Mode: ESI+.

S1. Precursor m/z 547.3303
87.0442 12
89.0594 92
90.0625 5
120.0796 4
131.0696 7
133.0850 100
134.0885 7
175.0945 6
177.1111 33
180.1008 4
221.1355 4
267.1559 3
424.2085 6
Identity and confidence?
[M+H]+ of C24H50O13, probably dodecaethylene glycol, OCCOCCOCCOCCOCCOCCOCCOCCOCCOCCOCCOCCO. Class: Organooxygen compounds. tR 230 s.
Peak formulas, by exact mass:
177.1111 C8H17O4+ (*CCOCCOCCOCCO)
133.0850 C6H13O3+ (*CCOCCOCCO)
131.0696 C6H11O3+
89.0594 C4H9O2+ (*CCOCCO)
87.0442 C4H7O2+
Ranked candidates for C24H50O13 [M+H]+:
dodecaethylene glycol, OCCOCCOCCOCCOCCOCCOCCOCCOCCOCCOCCOCCO, p=81%
none of these, p=19%

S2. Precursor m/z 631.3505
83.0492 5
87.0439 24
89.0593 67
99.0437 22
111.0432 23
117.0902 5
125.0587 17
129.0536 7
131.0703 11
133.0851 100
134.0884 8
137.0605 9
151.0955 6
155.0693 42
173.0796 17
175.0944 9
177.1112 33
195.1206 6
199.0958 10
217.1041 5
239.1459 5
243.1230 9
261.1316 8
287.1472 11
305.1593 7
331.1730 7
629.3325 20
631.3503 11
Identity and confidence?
Likely formula C28H54O15 ([M+H]+, ion C28H55O15+). tR 232 s.
Peak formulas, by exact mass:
631.3503 precursor
305.1593 C14H25O7+
287.1472 C14H23O6+
261.1316 C12H21O6+
243.1230 C12H19O5+
199.0958 C10H15O4+
177.1112 C8H17O4+
173.0796 C8H13O4+
155.0693 C8H11O3+
151.0955 C6H15O4+
133.0851 C6H13O3+
131.0703 C6H11O3+
129.0536 C6H9O3+
125.0587 C7H9O2+
117.0902 C6H13O2+
111.0432 C6H7O2+
99.0437 C5H7O2+
89.0593 C4H9O2+
87.0439 C4H7O2+
83.0492 C5H7O+
Ranked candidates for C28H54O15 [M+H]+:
OCCOCCOCCOCCOCCOCCOC1COC2C(OCCOCCOCCOCCOCCO)COC12 (in silico), p=5%
O=C(O)CCCCC(=O)OCCOCCOCCOCCOCCOCCOCCOCCOCCOCCOCCO, p=4%
O=C(CCCCC(=O)OCCOCCOCCOCCOCCOCCO)OCCOCCOCCOCCOCCO (in silico), p=3%
none of these, p=88%

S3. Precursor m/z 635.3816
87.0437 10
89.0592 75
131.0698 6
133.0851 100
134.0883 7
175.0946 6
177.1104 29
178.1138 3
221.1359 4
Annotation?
[M+H]+ of C28H58O15, probably HO-PEG14-OH, OCCOCCOCCOCCOCCOCCOCCOCCOCCOCCOCCOCCOCCOCCO. Class: Organooxygen compounds. tR 240 s.
Peak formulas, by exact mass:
133.0851 C6H13O3+ (*CCOCCOCCO)
131.0698 C6H11O3+
89.0592 C4H9O2+ (*CCOCCO)
87.0437 C4H7O2+
Ranked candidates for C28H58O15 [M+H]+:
HO-PEG14-OH, OCCOCCOCCOCCOCCOCCOCCOCCOCCOCCOCCOCCOCCOCCO, p=82%
none of these, p=18%

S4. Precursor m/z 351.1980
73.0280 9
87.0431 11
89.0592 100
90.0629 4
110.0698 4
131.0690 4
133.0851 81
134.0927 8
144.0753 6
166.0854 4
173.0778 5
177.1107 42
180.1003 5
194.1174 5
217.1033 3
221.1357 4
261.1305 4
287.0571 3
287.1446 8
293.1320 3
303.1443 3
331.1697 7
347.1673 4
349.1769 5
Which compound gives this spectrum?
Low-mass fragments fit 89.0592 C4H9O2+, 73.0280 C3H5O2+. Often a marker: 89.0592 (polyethylene glycol unit); isomers are possible. tR 243 s.

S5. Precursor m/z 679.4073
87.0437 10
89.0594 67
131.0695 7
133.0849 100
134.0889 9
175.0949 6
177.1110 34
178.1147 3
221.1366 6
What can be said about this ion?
Tentatively HO-PEG15-OH, OCCOCCOCCOCCOCCOCCOCCOCCOCCOCCOCCOCCOCCOCCOCCO (C30H62O16, [M+H]+). Class: Organooxygen compounds. tR 244 s.
Peak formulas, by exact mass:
177.1110 C8H17O4+
133.0849 C6H13O3+
131.0695 C6H11O3+
89.0594 C4H9O2+
87.0437 C4H7O2+
Ranked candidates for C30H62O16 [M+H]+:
HO-PEG15-OH, OCCOCCOCCOCCOCCOCCOCCOCCOCCOCCOCCOCCOCCOCCOCCO, p=69%
none of these, p=31%

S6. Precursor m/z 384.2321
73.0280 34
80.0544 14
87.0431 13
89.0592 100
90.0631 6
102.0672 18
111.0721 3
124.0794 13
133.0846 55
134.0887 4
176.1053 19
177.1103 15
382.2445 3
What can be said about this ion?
Low-mass fragments fit 89.0592 C4H9O2+, 73.0280 C3H5O2+. Often a marker: 89.0592 (polyethylene glycol unit); isomers are possible. tR 250 s.

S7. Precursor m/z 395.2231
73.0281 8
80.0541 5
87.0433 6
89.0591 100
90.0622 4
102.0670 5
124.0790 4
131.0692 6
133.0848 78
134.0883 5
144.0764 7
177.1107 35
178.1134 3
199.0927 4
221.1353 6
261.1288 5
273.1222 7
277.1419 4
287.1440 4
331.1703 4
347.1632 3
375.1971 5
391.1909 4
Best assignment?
Likely magnesium adduct ion: MgC18H33N3O5+. tR 251 s.

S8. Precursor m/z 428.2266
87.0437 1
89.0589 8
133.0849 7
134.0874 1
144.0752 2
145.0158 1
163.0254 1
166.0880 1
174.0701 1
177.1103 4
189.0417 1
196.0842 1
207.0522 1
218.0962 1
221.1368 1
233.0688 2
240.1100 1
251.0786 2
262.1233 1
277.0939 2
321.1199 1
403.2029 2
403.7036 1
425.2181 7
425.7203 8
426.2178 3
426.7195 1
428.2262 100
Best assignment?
Low-mass fragments fit 89.0589 C4H9O2+, 87.0437 C4H7O2+. Often a marker: 89.0589 (polyethylene glycol unit); isomers are possible. tR 254 s.

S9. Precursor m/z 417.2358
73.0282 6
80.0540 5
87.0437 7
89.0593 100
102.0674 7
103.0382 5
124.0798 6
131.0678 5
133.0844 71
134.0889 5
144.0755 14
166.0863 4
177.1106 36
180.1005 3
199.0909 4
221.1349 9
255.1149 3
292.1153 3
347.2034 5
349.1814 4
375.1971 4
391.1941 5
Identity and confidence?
Likely magnesium adduct ion: MgC13H37N4O9+. tR 255 s.

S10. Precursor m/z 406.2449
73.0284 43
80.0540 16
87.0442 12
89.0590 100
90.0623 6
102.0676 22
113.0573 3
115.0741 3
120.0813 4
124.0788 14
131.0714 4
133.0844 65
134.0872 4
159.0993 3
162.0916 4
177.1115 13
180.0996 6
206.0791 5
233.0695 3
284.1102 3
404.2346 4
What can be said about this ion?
Low-mass fragments fit 89.0590 C4H9O2+, 87.0442 C4H7O2+, 73.0284 C3H5O2+. Often a marker: 89.0590 (polyethylene glycol unit); isomers are possible. tR 255 s.

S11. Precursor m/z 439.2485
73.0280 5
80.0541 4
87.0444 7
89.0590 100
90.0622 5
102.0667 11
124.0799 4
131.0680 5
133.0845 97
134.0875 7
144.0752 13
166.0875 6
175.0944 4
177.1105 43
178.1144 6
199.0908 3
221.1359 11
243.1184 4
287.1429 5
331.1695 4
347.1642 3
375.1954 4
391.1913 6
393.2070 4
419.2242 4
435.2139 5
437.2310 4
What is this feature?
Low-mass fragments fit 89.0590 C4H9O2+, 87.0444 C4H7O2+, 73.0280 C3H5O2+. Often a marker: 89.0590 (polyethylene glycol unit); isomers are possible. tR 258 s.

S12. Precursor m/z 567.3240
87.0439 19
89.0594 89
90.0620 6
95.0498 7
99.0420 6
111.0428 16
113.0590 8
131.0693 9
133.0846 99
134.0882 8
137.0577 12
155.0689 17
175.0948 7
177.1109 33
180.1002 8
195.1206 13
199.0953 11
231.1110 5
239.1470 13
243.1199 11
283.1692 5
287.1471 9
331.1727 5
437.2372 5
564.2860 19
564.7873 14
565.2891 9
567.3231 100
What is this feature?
Low-mass fragments fit 89.0594 C4H9O2+, 87.0439 C4H7O2+. Often a marker: 89.0594 (polyethylene glycol unit); isomers are possible. tR 259 s.

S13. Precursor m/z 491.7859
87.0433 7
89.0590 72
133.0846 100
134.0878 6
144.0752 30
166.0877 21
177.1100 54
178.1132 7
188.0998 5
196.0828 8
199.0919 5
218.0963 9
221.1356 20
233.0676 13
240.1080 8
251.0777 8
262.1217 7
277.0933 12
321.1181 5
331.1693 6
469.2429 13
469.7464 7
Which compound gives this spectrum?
Low-mass fragments fit 89.0590 C4H9O2+, 87.0433 C4H7O2+. Often a marker: 89.0590 (polyethylene glycol unit); isomers are possible. tR 264 s.

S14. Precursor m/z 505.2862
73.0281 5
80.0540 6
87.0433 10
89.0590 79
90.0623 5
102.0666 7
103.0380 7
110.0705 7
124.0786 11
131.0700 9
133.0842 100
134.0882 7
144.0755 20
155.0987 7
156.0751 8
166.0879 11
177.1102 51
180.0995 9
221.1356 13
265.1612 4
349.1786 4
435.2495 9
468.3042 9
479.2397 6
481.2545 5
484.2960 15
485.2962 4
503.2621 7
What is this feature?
Best ion formula, uncertain: C21H45O13+. This scan alone may not settle the call. Some main peaks are unassigned, so the spectrum may be mixed. tR 268 s.

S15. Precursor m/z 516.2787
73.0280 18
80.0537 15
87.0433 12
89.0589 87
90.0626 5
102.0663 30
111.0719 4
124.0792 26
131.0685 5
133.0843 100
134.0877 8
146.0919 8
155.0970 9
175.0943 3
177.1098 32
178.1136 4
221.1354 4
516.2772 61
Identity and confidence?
Low-mass fragments fit 146.0919 C5H12N3O2+, 102.0663 C3H8N3O+, 89.0589 C4H9O2+, 87.0433 C4H7O2+, 73.0280 C3H5O2+. Often a marker: 89.0589 (polyethylene glycol unit); isomers are possible. tR 268 s.

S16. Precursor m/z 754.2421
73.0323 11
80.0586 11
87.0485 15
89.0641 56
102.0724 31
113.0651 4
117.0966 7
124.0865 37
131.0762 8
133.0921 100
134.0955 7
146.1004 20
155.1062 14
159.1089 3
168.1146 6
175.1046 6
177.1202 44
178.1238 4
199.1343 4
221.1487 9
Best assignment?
Low-mass fragments fit 155.1062 C9H15O2+, 124.0865 C6H10N3+. tR 322 s.

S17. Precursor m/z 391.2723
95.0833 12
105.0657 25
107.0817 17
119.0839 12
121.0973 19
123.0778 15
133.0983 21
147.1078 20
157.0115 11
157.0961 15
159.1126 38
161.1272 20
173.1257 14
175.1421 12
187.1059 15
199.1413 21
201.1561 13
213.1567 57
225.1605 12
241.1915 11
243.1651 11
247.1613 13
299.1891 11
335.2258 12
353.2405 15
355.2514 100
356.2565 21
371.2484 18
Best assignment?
Losses from the precursor: 2 H2O to 355.2514. Low-mass fragments fit 159.1126 C7H15N2O2+, 121.0973 C4H13N2O2+, 107.0817 C3H11N2O2+, 105.0657 C3H9N2O2+. tR 344 s.

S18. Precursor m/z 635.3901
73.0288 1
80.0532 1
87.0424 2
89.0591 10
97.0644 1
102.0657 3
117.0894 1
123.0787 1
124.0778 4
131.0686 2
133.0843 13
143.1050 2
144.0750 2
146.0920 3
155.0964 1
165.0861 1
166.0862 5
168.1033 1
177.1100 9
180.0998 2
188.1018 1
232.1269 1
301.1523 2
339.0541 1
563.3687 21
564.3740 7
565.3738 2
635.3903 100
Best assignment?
Low-mass fragments fit 166.0862 C9H12NO2+, 146.0920 C5H12N3O2+, 102.0657 C3H8N3O+, 97.0644 C6H9O+, 89.0591 C4H9O2+, 73.0288 C3H5O2+. Often a marker: 89.0591 (polyethylene glycol unit); isomers are possible. tR 365 s.

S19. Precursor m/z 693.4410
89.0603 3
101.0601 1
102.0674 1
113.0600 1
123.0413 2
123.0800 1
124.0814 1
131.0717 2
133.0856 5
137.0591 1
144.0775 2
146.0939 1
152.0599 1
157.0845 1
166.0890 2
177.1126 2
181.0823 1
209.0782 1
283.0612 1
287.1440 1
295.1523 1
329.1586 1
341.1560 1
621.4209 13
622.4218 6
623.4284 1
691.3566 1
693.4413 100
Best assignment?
Low-mass fragments fit 133.0856 C6H13O3+, 123.0800 C8H11O+, 113.0600 C6H9O2+, 101.0601 C5H9O2+. Often a marker: 133.0856 (polyethylene glycol unit); isomers are possible. tR 382 s.

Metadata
Sample origin: Homo sapiens
MS platform: maXis
Study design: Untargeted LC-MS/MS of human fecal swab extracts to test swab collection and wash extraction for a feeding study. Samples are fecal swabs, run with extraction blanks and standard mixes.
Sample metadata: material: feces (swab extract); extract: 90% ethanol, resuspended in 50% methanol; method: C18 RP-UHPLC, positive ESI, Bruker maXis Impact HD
Dataset: feeding study
Keywords: human, fecal, swab wash test
